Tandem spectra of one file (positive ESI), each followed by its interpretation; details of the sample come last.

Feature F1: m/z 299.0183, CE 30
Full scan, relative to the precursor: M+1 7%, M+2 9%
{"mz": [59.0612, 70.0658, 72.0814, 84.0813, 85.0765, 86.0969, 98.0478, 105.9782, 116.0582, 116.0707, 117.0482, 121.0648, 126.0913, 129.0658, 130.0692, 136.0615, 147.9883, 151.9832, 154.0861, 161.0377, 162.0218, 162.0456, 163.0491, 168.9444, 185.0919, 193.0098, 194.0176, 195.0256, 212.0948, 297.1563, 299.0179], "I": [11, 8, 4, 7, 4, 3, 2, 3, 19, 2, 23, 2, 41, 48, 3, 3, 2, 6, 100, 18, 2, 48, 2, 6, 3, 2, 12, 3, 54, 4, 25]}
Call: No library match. No confident formula. Fragments with one fitting formula: 129.0658 C5H9N2O2+, 84.0813 C5H10N+, 70.0658 C4H8N+. Observed at 384 s.

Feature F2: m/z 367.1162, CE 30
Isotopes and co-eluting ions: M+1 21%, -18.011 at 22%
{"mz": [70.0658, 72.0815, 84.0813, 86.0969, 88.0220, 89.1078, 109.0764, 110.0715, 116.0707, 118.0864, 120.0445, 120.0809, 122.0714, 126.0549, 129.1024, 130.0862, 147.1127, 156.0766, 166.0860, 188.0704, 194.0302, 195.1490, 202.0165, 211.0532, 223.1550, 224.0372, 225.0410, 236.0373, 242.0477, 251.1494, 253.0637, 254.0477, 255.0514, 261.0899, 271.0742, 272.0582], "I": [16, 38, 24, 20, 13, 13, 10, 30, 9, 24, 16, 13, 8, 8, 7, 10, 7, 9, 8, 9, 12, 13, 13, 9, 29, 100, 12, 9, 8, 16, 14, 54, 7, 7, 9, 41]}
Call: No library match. Ranked ion formulas (unconfirmed): C13H23N2O8S+ (score 0.61, explains 91%). If right, neutral C13H22N2O8S, [M+H]+. If C13H23N2O8S+: main product ions: 272.0582 C11H14NO5S+, 271.0742 C11H15N2O4S+, 261.0899 C10H17N2O4S+, 254.0477 C11H12NO4S+, 253.0637 C11H13N2O3S+, 251.1494 C11H23O6+, 242.0477 C10H12NO4S+, 236.0373 C11H10NO3S+, 224.0372 C10H10NO3S+, 223.1550 C10H23O5+, 202.0165 C7H8NO4S+, 195.1490 C11H19N2O+, 194.0302 C5H8NO7+, 188.0704 C11H10NO2+, 166.0860 C9H12NO2+, 147.1127 C6H15N2O2+, 130.0862 C6H12NO2+, 129.1024 C6H13N2O+, 126.0549 C6H8NO2+, 120.0809 C8H10N+, 120.0445 C7H6NO+, 118.0864 C5H12NO2+, 116.0707 C5H10NO2+, 109.0764 C6H9N2+, 89.1078 C4H13N2+, 88.0220 C3H6NS+, 86.0969 C5H12N+, 84.0813 C5H10N+, 72.0815 C4H10N+, 70.0658 C4H8N+. Observed at 393 s.

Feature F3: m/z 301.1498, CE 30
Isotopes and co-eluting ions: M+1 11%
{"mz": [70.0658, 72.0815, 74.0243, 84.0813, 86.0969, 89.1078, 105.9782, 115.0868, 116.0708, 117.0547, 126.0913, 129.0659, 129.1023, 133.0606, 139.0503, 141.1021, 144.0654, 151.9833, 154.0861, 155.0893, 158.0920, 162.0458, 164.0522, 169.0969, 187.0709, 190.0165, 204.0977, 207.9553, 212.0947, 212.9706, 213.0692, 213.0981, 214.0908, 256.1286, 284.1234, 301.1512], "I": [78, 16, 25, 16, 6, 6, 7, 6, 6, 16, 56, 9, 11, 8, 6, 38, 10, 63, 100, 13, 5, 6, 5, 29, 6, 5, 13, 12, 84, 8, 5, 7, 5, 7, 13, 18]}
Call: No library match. No confident formula. Mass differences fit NH3 to 284.1234. Fragments with one fitting formula: 158.0920 C6H12N3O2+, 144.0654 C6H10NO3+, 139.0503 C6H7N2O2+, 129.1023 C6H13N2O+, 129.0659 C5H9N2O2+, 126.0913 C7H12NO+, 116.0708 C5H10NO2+, 115.0868 C5H11N2O+, 89.1078 C4H13N2+, 86.0969 C5H12N+, 84.0813 C5H10N+, 74.0243 C2H4NO2+, 72.0815 C4H10N+, 70.0658 C4H8N+. Possible markers: 84.0813 (lysine or pipecolate immonium), 70.0658 (proline immonium). Observed at 393 s.

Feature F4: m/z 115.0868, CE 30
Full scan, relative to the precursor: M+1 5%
{"mz": [70.0658, 71.0692, 72.0815, 95.0244, 113.0347, 115.0867], "I": [100, 4, 5, 3, 8, 19], "label": ["C4H8N+ loss of CH3NO", "", "C4H10N+ loss of HNCO", "", "", "C5H11N2O+ precursor"]}
Call: Likely formula C5H10N2O ([M+H]+, ion C5H11N2O+). Observed at 387 s.
Chance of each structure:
  3-aminopiperidin-2-one, NC1CCCNC1=O as [M+H]+: 12%
  Ornithine, NCCCC(N)C(=O)O as [M+H-H2O]+: 12%
  prolinamide, NC(=O)C1CCCN1 as [M+H]+: 11%
  none of these: 65%

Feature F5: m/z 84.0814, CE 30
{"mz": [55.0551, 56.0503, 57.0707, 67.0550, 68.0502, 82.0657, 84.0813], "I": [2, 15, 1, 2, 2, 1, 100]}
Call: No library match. No confident formula. Mass differences fit NH3 to 67.0550, C2H4 to 56.0503. Fragments with one fitting formula: 82.0657 C5H8N+, 68.0502 C4H6N+, 67.0550 C5H7+. Observed at 406 s.

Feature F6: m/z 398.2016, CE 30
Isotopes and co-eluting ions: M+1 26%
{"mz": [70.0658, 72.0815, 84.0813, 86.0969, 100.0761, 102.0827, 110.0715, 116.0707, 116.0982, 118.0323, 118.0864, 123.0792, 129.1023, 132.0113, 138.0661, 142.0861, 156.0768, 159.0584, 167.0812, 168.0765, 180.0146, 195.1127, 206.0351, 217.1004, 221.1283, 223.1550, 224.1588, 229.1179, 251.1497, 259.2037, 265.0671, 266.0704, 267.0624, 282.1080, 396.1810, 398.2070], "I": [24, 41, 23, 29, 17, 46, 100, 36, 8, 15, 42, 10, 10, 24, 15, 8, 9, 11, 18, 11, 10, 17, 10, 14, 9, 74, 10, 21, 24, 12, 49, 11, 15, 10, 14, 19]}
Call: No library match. No confident formula. Fragments with one fitting formula: 168.0765 C7H10N3O2+, 156.0768 C6H10N3O2+, 138.0661 C6H8N3O+, 129.1023 C6H13N2O+, 118.0864 C5H12NO2+, 116.0707 C5H10NO2+, 110.0715 C5H8N3+, 100.0761 C5H10NO+, 86.0969 C5H12N+, 84.0813 C5H10N+, 72.0815 C4H10N+, 70.0658 C4H8N+. Possible markers: 110.0715 (histidine immonium), 86.0969 (leucine or isoleucine immonium), 84.0813 (lysine or pipecolate immonium). Observed at 393 s.

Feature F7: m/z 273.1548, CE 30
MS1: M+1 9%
{"mz": [56.0503, 70.0658, 72.0814, 74.0243, 84.0449, 84.0813, 86.0969, 89.1078, 97.0287, 109.0286, 114.0551, 125.0709, 127.0389, 128.0818, 130.0498, 132.0113, 142.0497, 151.9833, 155.0814, 156.0766, 164.0703, 167.1177, 170.0444, 171.0762, 174.0871, 175.1438, 192.0652, 213.1230, 214.1070, 227.1021, 229.0638, 238.0705, 255.0973, 256.1293, 257.1129, 273.1555], "I": [28, 24, 15, 12, 7, 31, 10, 6, 13, 6, 23, 10, 9, 18, 30, 6, 100, 23, 6, 16, 12, 16, 7, 33, 87, 7, 12, 46, 10, 6, 23, 27, 19, 7, 11, 51], "label": ["C3H6N+", "C4H8N+", "C4H10N+", "C2H4NO2+ loss of C9H17N3O2", "C4H6NO+ loss of C7H15N3O3", "C5H10N+ loss of C6H11N3O4", "C5H12N+ loss of C6H9N3O4", "C4H13N2+ loss of C7H8N2O4", "C5H5O2+ loss of C6H16N4O2", "C6H5O2+ loss of C5H16N4O2", "C5H8NO2+ loss of C6H13N3O2", "C6H9N2O+ loss of C5H12N2O3", "C6H7O3+ loss of C5H14N4O", "C5H10N3O+ loss of C6H11NO3", "C5H8NO3+ loss of C6H13N3O", "", "C6H8NO3+ loss of C5H13N3O", "", "C7H11N2O2+ loss of C4H10N2O2", "C6H10N3O2+ loss of C5H11NO2", "C9H10NO2+ loss of C2H11N3O2", "C9H15N2O+ loss of C2H6N2O3", "C7H8NO4+ loss of C4H13N3", "C7H11N2O3+ loss of C4H10N2O", "C6H12N3O3+ loss of C5H9NO", "C8H19N2O2+ loss of C3H2N2O2", "", "C10H17N2O3+ loss of CH4N2O", "C10H16NO4+ loss of CH5N3", "C10H15N2O4+ loss of CH6N2", "", "", "", "C11H18N3O4+ loss of NH3", "", "C11H21N4O4+ precursor"]}
Call: Tentative composition C11H21N4O4+. Another ion of the same compound would help confirm this. Observed at 397 s.

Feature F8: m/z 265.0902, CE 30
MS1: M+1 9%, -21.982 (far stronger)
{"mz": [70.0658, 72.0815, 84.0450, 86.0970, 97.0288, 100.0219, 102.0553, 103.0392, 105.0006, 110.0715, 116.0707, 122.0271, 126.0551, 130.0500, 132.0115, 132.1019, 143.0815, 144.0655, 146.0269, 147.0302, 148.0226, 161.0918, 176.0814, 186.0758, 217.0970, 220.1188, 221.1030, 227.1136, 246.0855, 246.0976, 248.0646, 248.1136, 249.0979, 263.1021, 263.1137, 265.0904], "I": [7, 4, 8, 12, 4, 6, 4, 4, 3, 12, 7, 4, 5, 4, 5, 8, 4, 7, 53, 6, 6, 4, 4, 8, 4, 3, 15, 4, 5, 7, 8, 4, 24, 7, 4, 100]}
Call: Composition C9H14N4NaO4+; not identified further. Another ion of the same compound would help confirm this. Observed at 396 s.

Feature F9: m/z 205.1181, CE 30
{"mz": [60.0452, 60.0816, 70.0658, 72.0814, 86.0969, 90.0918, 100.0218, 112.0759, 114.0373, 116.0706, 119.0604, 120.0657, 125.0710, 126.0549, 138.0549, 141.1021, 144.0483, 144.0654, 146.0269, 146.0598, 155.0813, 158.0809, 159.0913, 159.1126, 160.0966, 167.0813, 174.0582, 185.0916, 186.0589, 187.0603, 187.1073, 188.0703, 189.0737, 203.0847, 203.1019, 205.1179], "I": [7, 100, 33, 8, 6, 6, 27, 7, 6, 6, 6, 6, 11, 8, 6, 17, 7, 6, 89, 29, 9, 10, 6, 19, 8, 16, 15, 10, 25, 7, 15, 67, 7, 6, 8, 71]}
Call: Tentative composition C8H17N2O4+. The spectrum may be mixed. Observed at 394 s.

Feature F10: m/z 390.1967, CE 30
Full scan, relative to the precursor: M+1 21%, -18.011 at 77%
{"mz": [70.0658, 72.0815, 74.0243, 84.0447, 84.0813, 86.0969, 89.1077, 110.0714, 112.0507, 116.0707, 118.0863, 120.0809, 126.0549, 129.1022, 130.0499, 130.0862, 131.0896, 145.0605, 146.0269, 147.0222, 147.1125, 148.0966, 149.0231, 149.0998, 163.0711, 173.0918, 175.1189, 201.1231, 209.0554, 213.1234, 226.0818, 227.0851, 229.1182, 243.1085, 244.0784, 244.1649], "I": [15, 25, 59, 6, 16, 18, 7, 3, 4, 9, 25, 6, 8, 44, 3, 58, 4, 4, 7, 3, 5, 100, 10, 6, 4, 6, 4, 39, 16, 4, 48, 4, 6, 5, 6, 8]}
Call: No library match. No confident formula. Fragments with one fitting formula: 173.0918 C7H13N2O3+, 148.0966 C6H14NO3+, 147.1125 C6H15N2O2+, 130.0862 C6H12NO2+, 129.1022 C6H13N2O+, 126.0549 C6H8NO2+, 120.0809 C8H10N+, 118.0863 C5H12NO2+, 116.0707 C5H10NO2+, 89.1077 C4H13N2+, 86.0969 C5H12N+, 84.0813 C5H10N+, 84.0447 C4H6NO+, 74.0243 C2H4NO2+, 72.0815 C4H10N+, 70.0658 C4H8N+. Possible markers: 86.0969 (leucine or isoleucine immonium), 84.0813 (lysine or pipecolate immonium). Observed at 398 s.

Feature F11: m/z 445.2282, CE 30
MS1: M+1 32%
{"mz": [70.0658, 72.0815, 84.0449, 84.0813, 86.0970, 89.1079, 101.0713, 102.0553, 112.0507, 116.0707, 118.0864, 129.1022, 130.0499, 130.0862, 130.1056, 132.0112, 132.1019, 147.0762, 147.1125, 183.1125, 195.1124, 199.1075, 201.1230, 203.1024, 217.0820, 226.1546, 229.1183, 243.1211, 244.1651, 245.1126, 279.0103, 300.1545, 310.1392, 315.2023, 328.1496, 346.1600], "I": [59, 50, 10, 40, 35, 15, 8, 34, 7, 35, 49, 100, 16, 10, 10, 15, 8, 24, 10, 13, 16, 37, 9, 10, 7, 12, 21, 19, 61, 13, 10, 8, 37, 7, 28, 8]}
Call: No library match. Ranked ion formulas (unconfirmed): C19H33N4O8+ (score 0.12, explains 97%). Fragments with one fitting formula: 147.1125 C6H15N2O2+, 147.0762 C5H11N2O3+, 132.1019 C6H14NO2+, 130.0862 C6H12NO2+, 130.0499 C5H8NO3+, 129.1022 C6H13N2O+, 118.0864 C5H12NO2+, 116.0707 C5H10NO2+, 112.0507 C4H6N3O+, 102.0553 C4H8NO2+, 101.0713 C4H9N2O+, 89.1079 C4H13N2+, 86.0970 C5H12N+, 84.0813 C5H10N+, 84.0449 C4H6NO+, 72.0815 C4H10N+, 70.0658 C4H8N+. Possible markers: 86.0970 (leucine or isoleucine immonium), 84.0813 (lysine or pipecolate immonium), 70.0658 (proline immonium). Observed at 395 s.

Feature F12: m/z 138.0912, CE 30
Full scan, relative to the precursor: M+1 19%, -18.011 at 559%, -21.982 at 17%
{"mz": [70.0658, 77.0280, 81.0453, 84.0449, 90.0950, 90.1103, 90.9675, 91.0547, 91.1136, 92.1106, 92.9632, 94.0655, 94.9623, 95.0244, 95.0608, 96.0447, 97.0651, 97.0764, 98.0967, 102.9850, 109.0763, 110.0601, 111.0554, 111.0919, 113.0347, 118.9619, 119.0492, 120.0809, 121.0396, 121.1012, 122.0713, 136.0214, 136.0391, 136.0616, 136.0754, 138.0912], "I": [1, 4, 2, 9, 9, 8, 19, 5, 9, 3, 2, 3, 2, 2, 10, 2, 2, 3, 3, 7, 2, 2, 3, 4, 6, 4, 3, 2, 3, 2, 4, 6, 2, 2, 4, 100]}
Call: Tentative composition C8H12NO+. Observed at 397 s.

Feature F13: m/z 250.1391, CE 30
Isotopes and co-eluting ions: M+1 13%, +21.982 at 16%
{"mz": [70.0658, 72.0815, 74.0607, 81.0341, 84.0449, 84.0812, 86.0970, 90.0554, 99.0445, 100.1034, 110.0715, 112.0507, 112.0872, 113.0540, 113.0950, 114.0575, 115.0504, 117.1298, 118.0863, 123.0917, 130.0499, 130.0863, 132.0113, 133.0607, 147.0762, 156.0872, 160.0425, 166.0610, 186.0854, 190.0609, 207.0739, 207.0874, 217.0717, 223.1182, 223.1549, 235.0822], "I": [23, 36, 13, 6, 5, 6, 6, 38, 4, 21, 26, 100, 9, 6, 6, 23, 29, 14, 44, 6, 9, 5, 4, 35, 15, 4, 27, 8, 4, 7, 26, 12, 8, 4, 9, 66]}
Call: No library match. No confident formula. Fragments with one fitting formula: 147.0762 C5H11N2O3+, 130.0499 C5H8NO3+, 123.0917 C7H11N2+, 118.0863 C5H12NO2+, 115.0504 C4H7N2O2+, 112.0872 C5H10N3+, 110.0715 C5H8N3+, 90.0554 C3H8NO2+, 86.0970 C5H12N+, 84.0812 C5H10N+, 74.0607 C3H8NO+, 72.0815 C4H10N+, 70.0658 C4H8N+. Possible markers: 110.0715 (histidine immonium), 70.0658 (proline immonium). Observed at 401 s.

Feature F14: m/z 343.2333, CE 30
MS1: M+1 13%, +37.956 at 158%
{"mz": [70.0658, 72.0815, 84.0813, 86.0969, 89.1078, 101.1075, 102.0552, 110.0714, 116.0707, 118.0864, 129.1022, 130.0862, 130.1055, 136.0759, 140.1067, 141.1020, 142.0862, 147.0761, 151.9833, 156.0763, 169.0969, 169.1336, 181.0968, 182.0810, 183.1490, 184.0426, 201.1231, 209.0916, 210.0871, 211.1074, 215.1386, 227.1023, 228.1703, 229.1183, 244.1288, 245.1325], "I": [44, 33, 19, 5, 5, 3, 5, 4, 62, 10, 100, 11, 6, 3, 3, 6, 4, 4, 6, 5, 4, 4, 3, 4, 7, 3, 23, 4, 11, 16, 3, 5, 12, 6, 11, 3], "label": ["C4H8N+", "C4H10N+", "C5H10N+", "C5H12N+", "C4H13N2+", "", "C4H8NO2+", "C5H8N3+", "C5H10NO2+", "C5H12NO2+", "C6H13N2O+", "C6H12NO2+", "", "", "", "C7H13N2O+", "", "", "", "C6H10N3O2+ loss of C10H21NO2", "", "", "", "", "C10H19N2O+ loss of C6H12N2O3", "", "C9H17N2O3+ loss of C7H14N2O", "", "", "C10H15N2O3+ loss of C6H16N2O", "", "C10H15N2O4+ loss of C6H16N2", "C11H22N3O2+ loss of C5H9NO2", "C10H17N2O4+ loss of C6H14N2", "C10H18N3O4+ loss of C6H13N", ""]}
Call: Tentatively Lys-Val-Pro, CC(C)C(NC(=O)C(N)CCCCN)C(=O)N1CCCC1C(=O)O or a related isomer (C16H30N4O4, [M+H]+). Class: Carboxylic acids and derivatives. Observed at 384 s.
Chance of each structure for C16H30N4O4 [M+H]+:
  Lys-Val-Pro, CC(C)C(NC(=O)C(N)CCCCN)C(=O)N1CCCC1C(=O)O: 65%
  none of these: 35%

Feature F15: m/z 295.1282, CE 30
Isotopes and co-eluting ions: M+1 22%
{"mz": [70.0659, 72.0814, 74.0066, 84.0449, 84.0813, 110.0716, 118.0864, 120.0115, 120.0809, 121.0841, 122.0271, 128.0820, 130.0499, 130.0862, 131.9937, 132.1019, 136.0757, 143.0034, 149.0595, 153.9991, 154.9871, 166.0861, 167.0895, 173.0378, 175.9832, 186.0912, 198.0183, 231.0252, 232.0968, 234.0868, 236.0404, 237.0655, 248.1491, 276.0965, 278.1014, 295.1274], "I": [7, 8, 9, 14, 12, 8, 5, 10, 100, 7, 10, 5, 11, 5, 9, 5, 5, 7, 5, 9, 5, 53, 7, 43, 16, 7, 11, 12, 7, 22, 7, 5, 7, 7, 7, 6], "label": ["C4H8N+", "C4H10N+", "", "C4H6NO+", "C5H10N+", "", "C5H12NO2+ loss of C9H7NO3", "", "C8H10N+ loss of C6H9NO5", "", "", "", "C5H8NO3+ loss of C9H11NO2", "C6H12NO2+ loss of C8H7NO3", "C3H2NO5+ loss of C11H17N", "C6H14NO2+ loss of C8H5NO3", "C8H10NO+ loss of C6H9NO4", "", "C9H9O2+ loss of C5H10N2O3", "", "", "C9H12NO2+ loss of C5H7NO3", "", "", "", "C12H12NO+ loss of C2H7NO4", "", "", "C13H14NO3+ loss of CH5NO2", "", "", "", "", "", "", "C14H19N2O5+ precursor"]}
Call: [M+H]+ of C14H18N2O5; best candidate, uncertain: Glutamylphenylalanine, NC(CCC(=O)NC(Cc1ccccc1)C(=O)O)C(=O)O. Class: Carboxylic acids and derivatives. Observed at 403 s.
Chance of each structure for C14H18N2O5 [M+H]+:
  Glutamylphenylalanine, NC(CCC(=O)NC(Cc1ccccc1)C(=O)O)C(=O)O: 61%
  none of these: 39%

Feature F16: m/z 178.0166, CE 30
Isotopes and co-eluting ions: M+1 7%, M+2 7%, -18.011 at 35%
{"mz": [70.0658, 71.0498, 86.0064, 88.0762, 112.0759, 113.0792, 114.0010, 114.0374, 114.0551, 114.0826, 115.0042, 116.0892, 130.0862, 131.0816, 131.0895, 131.9936, 132.0113, 134.0711, 134.0810, 136.0756, 158.0810, 160.0061, 160.0424, 160.0601, 161.0097, 176.0915, 178.0166], "I": [10, 8, 19, 2, 20, 3, 74, 8, 2, 10, 3, 6, 27, 5, 5, 3, 16, 2, 3, 3, 11, 100, 6, 3, 6, 20, 11], "label": ["C4H8N+ loss of CO4S", "C4H7O+ loss of CHNO3S", "C3H4NS+ loss of C2H4O4", "", "", "", "C4H4NOS+ loss of CH2O2 + H2O", "", "", "", "", "", "", "", "", "", "C4H6NO2S+ loss of CH2O2", "", "", "", "", "C5H6NO3S+ loss of H2O", "", "", "", "", "C5H8NO4S+ precursor"]}
Call: Likely formula C5H7NO4S ([M+H]+, ion C5H8NO4S+). Observed at 388 s.
Chance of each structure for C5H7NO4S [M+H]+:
  Tidiacic, O=C(O)C1CSC(C(=O)O)N1: 19%
  O=C(O)CCC(N=S)C(=O)O (in silico): 4%
  2-(oxaldehydoylamino)-3-sulfanylpropanoic acid, O=CC(=O)NC(CS)C(=O)O: 3%
  none of these: 74%

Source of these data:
Species: Mus musculus gut microbiota
Mass spectrometer: Thermo Q Exactive Orbitrap
Sample metadata: dose: 4 g/L; method: HILIC positive mode; material: culture medium of fecal microbiota; time: 24 h; treatment: 13C-cellulose; matrix: Media
Title: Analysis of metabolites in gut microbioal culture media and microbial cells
